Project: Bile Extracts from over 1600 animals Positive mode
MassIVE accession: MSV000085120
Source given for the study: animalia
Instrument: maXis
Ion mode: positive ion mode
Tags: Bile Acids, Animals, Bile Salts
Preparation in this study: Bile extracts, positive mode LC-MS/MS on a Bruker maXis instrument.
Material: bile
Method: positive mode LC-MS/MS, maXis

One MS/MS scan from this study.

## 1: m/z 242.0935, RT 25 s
98.9993 40 C5H4Cl+
116.0620 49
125.0144 999 C7H6Cl+
125.0720 57
127.0114 267
129.0659 49
130.0727 83
138.0202 57
138.9952 613 C7H4ClO+
140.9910 285
142.0783 86
143.0865 89 C11H11+
151.0313 86 C9H8Cl+
152.0633 81
153.0671 277 C6H14ClO2+
154.0764 264
163.0256 88
165.0118 65
165.0385 76
166.0491 42
168.0830 44
169.0671 56
177.0408 73
179.0412 93
179.0632 182 C11H12Cl+
181.0648 44
189.0465 164 C12H10Cl+
191.0441 43
207.0562 667 C12H12ClO+
208.0581 80
209.0552 263
ID: C12H17ClNO2+; most likely C12H13ClO2 as [M+NH4]+. No structure assigned.
Structure candidates for C12H13ClO2 [M+NH4]+, most likely first: 2-(2-chlorophenyl)-2-hydroxycyclohexan-1-one, O=C1CCCCC1(O)c1ccccc1Cl: 48%; not listed: 52%
